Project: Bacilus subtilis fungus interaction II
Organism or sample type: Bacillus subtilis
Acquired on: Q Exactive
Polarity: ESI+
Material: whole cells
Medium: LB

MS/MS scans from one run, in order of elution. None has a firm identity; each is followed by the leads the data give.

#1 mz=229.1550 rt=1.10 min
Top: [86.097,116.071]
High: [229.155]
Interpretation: Tentatively H-Ile-Pro-OH, CCC(C)C(N)C(=O)N1CCCC1C(=O)O or a related isomer (C11H20N2O3, [M+H]+). Class: Carboxylic acids and derivatives.
Peak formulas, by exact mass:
  86.097 = C5H12N+
  116.071 = C5H10NO2+
  229.155 = precursor
Structure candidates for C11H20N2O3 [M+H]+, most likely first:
  H-Ile-Pro-OH, CCC(C)C(N)C(=O)N1CCCC1C(=O)O 18%
  Leucylproline, CC(C)CC(N)C(=O)N1CCCC1C(=O)O 14%
  other 68%

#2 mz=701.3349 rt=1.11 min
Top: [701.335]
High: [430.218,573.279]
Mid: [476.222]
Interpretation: Likely formula C29H46N10O9 ([M+Na]+, ion C29H46N10NaO9+). Class: Polypeptides. This scan alone may not settle the call.
Structure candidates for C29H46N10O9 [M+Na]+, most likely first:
  CC(C)CC(NC(=O)CNC(=O)C(CCC(N)=O)NC(=O)C(N)Cc1cnc[nH]1)C(=O)N1CCCC1C(=O)NC(CCC(N)=O)C(=O)O 45%
  CCC(C)C(NC(=O)CNC(=O)C(CCC(N)=O)NC(=O)C(N)Cc1cnc[nH]1)C(=O)N1CCCC1C(=O)NC(CCC(N)=O)C(=O)O (in silico) 6%
  other 49%

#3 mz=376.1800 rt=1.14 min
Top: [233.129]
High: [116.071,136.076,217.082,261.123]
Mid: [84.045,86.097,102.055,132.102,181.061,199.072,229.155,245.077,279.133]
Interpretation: Small ions: 116.071 C5H10NO2+, 102.055 C4H8NO2+, 86.097 C5H12N+, 84.045 C4H6NO+. No confident formula. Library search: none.
